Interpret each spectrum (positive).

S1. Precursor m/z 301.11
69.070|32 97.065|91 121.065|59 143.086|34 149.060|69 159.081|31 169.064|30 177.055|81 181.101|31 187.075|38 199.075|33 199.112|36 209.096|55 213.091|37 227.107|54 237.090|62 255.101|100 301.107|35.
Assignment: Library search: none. No confident formula. Fragments with one fitting formula: 143.086 C11H11+, 121.065 C8H9O+, 97.065 C6H9O+, 69.070 C5H9+. Retention 6.1 min.

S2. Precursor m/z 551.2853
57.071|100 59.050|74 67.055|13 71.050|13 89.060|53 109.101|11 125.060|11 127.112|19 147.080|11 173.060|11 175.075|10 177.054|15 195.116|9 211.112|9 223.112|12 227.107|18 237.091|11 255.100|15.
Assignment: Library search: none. No confident formula. Fragments with one fitting formula: 127.112 C8H15O+, 125.060 C7H9O2+, 109.101 C8H13+, 89.060 C4H9O2+, 71.050 C4H7O+, 67.055 C5H7+, 59.050 C3H7O+. Often a marker: 89.060 (polyethylene glycol unit); isomers are possible. Retention 6.1 min.

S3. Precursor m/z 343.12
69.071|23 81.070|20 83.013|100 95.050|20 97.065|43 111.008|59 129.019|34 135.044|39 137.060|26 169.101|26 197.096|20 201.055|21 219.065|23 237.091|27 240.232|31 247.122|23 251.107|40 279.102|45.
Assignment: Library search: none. No confident formula. Fragments with one fitting formula: 169.101 C13H13+, 129.019 C5H5O4+, 111.008 C5H3O3+, 97.065 C6H9O+, 95.050 C6H7O+, 83.013 C4H3O2+, 81.070 C6H9+, 69.071 C5H9+. Retention 6.2 min.

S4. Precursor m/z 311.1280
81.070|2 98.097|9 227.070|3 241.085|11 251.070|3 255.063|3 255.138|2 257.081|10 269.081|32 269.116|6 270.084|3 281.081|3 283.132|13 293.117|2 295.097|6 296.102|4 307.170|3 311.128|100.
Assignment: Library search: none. No confident formula. Fragments with one fitting formula: 98.097 C6H12N+, 81.070 C6H9+. Retention 6.2 min.

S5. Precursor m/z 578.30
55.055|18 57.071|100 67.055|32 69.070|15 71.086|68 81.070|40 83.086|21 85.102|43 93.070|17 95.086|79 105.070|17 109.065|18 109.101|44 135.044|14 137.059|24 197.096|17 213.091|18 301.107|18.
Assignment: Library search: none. No confident formula. Fragments with one fitting formula: 109.101 C8H13+, 109.065 C7H9O+, 105.070 C8H9+, 95.086 C7H11+, 93.070 C7H9+, 85.102 C6H13+, 83.086 C6H11+, 81.070 C6H9+, 71.086 C5H11+, 69.070 C5H9+, 67.055 C5H7+, 55.055 C4H7+. Retention 6.2 min.

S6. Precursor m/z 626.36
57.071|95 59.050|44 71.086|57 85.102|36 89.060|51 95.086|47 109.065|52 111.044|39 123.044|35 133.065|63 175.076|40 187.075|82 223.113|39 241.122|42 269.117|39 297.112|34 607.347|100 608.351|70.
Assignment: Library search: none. No confident formula. Fragments with one fitting formula: 123.044 C7H7O2+, 111.044 C6H7O2+, 109.065 C7H9O+, 95.086 C7H11+, 89.060 C4H9O2+, 85.102 C6H13+, 71.086 C5H11+, 59.050 C3H7O+. Often a marker: 89.060 (polyethylene glycol unit); isomers are possible. Retention 6.3 min.

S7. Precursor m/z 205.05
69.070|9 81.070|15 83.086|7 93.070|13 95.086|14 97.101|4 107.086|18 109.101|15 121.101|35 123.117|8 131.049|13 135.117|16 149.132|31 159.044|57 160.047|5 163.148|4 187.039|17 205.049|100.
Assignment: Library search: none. No confident formula. Retention 6.3 min.

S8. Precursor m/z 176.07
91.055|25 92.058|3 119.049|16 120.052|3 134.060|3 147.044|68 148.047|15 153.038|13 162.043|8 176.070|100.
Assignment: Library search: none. No confident formula. Fragments with one fitting formula: 91.055 C7H7+. Often a marker: 91.055 (benzyl or tropylium); isomers are possible. Retention 6.3 min.

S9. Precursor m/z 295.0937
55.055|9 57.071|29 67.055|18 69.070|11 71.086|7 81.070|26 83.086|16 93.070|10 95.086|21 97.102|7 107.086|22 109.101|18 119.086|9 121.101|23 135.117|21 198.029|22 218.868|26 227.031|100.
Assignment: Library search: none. No confident formula. Fragments with one fitting formula: 135.117 C10H15+, 121.101 C9H13+, 119.086 C9H11+, 109.101 C8H13+, 107.086 C8H11+, 97.102 C7H13+, 95.086 C7H11+, 93.070 C7H9+, 83.086 C6H11+, 81.070 C6H9+, 71.086 C5H11+, 69.070 C5H9+, 67.055 C5H7+. Retention 6.3 min.

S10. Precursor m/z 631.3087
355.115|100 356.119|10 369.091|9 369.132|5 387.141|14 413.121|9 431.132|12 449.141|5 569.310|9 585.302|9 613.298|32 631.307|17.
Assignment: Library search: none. No confident formula. Retention 6.4 min.

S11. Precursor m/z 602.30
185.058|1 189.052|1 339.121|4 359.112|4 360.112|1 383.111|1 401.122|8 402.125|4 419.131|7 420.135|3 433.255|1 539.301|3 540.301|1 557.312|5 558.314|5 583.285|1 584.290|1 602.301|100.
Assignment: Likely formula C31H46O10 ([M+Na]+, ion C31H46NaO10+). The selected precursor is its M+1 isotope peak. Retention 6.4 min.

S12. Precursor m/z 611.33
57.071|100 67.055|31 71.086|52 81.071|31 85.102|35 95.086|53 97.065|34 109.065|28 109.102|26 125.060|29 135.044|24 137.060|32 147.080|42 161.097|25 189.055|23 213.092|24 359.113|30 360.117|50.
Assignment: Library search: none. No confident formula. Fragments with one fitting formula: 125.060 C7H9O2+, 109.102 C8H13+, 109.065 C7H9O+, 97.065 C6H9O+, 95.086 C7H11+, 85.102 C6H13+, 81.071 C6H9+, 71.086 C5H11+, 67.055 C5H7+. Retention 6.4 min.

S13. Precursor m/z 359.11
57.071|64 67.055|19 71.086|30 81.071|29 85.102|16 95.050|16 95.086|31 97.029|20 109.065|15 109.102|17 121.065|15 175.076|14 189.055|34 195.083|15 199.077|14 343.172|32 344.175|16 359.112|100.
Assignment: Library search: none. No confident formula. Fragments with one fitting formula: 121.065 C8H9O+, 109.102 C8H13+, 109.065 C7H9O+, 97.029 C5H5O2+, 95.086 C7H11+, 95.050 C6H7O+, 85.102 C6H13+, 81.071 C6H9+, 71.086 C5H11+, 67.055 C5H7+. Retention 6.4 min.

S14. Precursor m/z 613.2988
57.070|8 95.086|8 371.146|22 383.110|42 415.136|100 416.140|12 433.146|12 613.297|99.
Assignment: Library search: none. No confident formula. Fragments with one fitting formula: 95.086 C7H11+, 57.070 C4H9+. Retention 6.5 min.

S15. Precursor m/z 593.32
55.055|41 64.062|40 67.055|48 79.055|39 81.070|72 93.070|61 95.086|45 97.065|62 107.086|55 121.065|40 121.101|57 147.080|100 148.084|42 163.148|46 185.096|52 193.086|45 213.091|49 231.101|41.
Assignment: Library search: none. No confident formula. Fragments with one fitting formula: 163.148 C12H19+, 121.101 C9H13+, 121.065 C8H9O+, 107.086 C8H11+, 97.065 C6H9O+, 95.086 C7H11+, 93.070 C7H9+, 81.070 C6H9+, 79.055 C6H7+, 67.055 C5H7+, 55.055 C4H7+. Retention 6.5 min.

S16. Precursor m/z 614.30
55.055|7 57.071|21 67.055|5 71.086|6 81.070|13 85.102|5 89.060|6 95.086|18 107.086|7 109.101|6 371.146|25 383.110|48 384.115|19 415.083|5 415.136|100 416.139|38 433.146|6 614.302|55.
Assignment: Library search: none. No confident formula. Fragments with one fitting formula: 109.101 C8H13+, 107.086 C8H11+, 95.086 C7H11+, 89.060 C4H9O2+, 81.070 C6H9+, 71.086 C5H11+, 57.071 C4H9+, 55.055 C4H7+. Retention 6.5 min.

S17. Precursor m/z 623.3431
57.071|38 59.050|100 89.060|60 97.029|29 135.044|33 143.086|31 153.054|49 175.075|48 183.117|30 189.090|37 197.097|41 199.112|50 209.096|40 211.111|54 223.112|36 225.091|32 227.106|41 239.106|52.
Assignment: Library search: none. No confident formula. Fragments with one fitting formula: 143.086 C11H11+, 97.029 C5H5O2+, 89.060 C4H9O2+, 59.050 C3H7O+. Often a marker: 89.060 (polyethylene glycol unit); isomers are possible. Retention 6.5 min.

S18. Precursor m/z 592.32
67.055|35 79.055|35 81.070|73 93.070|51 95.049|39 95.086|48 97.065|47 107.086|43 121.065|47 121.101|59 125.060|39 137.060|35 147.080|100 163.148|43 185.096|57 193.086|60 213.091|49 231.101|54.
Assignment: Ion formula probably C32H47O10+. The selected precursor is its M+1 isotope peak. Retention 6.5 min.

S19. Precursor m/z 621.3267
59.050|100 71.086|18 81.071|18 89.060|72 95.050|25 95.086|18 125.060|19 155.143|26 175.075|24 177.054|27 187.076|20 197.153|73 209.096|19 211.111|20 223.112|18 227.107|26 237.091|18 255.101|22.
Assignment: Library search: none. No confident formula. Fragments with one fitting formula: 155.143 C10H19O+, 125.060 C7H9O2+, 95.086 C7H11+, 95.050 C6H7O+, 89.060 C4H9O2+, 81.071 C6H9+, 71.086 C5H11+. Often a marker: 89.060 (polyethylene glycol unit); isomers are possible. Retention 6.5 min.

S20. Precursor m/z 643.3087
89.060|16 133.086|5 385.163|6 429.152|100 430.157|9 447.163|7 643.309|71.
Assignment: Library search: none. No confident formula. Fragments with one fitting formula: 133.086 C6H13O3+, 89.060 C4H9O2+. Often a marker: 89.060 (polyethylene glycol unit); isomers are possible. Retention 6.5 min.

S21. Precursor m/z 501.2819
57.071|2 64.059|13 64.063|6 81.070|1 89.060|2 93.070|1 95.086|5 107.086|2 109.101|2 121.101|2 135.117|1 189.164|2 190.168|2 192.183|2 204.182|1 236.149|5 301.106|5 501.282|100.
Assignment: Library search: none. No confident formula. Fragments with one fitting formula: 135.117 C10H15+, 121.101 C9H13+, 109.101 C8H13+, 107.086 C8H11+, 95.086 C7H11+, 93.070 C7H9+, 89.060 C4H9O2+, 81.070 C6H9+. Retention 6.6 min.

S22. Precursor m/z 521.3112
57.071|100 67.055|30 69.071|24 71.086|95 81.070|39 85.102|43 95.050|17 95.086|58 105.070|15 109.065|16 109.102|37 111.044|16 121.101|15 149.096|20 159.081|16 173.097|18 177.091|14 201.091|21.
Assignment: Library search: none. No confident formula. Fragments with one fitting formula: 149.096 C10H13O+, 121.101 C9H13+, 111.044 C6H7O2+, 109.102 C8H13+, 109.065 C7H9O+, 105.070 C8H9+, 95.086 C7H11+, 95.050 C6H7O+, 85.102 C6H13+, 81.070 C6H9+, 71.086 C5H11+, 69.071 C5H9+, 67.055 C5H7+. Retention 6.6 min.

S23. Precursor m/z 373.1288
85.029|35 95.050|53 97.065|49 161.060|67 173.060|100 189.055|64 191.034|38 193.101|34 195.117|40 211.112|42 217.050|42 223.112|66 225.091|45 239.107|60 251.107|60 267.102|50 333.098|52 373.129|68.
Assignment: Probably not a sample metabolite as such: calcium adduct ion, CaC14H25N2O7+. Retention 6.6 min.

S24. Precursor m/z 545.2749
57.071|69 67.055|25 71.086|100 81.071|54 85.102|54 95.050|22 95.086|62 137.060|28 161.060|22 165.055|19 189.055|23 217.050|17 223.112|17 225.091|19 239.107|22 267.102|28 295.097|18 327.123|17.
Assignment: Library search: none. No confident formula. Fragments with one fitting formula: 137.060 C8H9O2+, 95.086 C7H11+, 95.050 C6H7O+, 85.102 C6H13+, 81.071 C6H9+. Retention 6.6 min.

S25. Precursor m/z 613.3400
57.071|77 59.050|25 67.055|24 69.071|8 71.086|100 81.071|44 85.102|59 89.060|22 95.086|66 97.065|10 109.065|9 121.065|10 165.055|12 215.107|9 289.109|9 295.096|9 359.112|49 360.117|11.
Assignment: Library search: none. No confident formula. Fragments with one fitting formula: 121.065 C8H9O+, 109.065 C7H9O+, 97.065 C6H9O+, 95.086 C7H11+, 89.060 C4H9O2+, 85.102 C6H13+, 81.071 C6H9+, 71.086 C5H11+, 67.055 C5H7+, 59.050 C3H7O+. Often a marker: 89.060 (polyethylene glycol unit); isomers are possible. Retention 6.6 min.

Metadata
Organism or sample type: Euphorbiaceae
Instrument: Q-Exactive Plus
Preparation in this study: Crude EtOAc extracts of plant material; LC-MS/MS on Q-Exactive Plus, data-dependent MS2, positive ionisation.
This injection: extract: ethyl acetate; setting: New Caledonia; method: Q-Exactive Plus, ddMS2, positive mode; material: plant crude extract
Title: New Caledonian Euphorbiaceae part2
Accession: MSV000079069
